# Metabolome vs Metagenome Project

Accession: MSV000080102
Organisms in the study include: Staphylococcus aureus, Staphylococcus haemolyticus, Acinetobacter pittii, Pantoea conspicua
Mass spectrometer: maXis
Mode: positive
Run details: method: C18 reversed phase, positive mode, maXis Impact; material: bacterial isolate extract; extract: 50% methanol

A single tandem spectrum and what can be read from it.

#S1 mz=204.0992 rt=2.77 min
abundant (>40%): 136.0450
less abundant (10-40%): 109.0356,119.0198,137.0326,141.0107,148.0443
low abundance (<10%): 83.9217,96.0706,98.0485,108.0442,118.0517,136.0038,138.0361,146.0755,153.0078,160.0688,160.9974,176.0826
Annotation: No formula scored well. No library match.
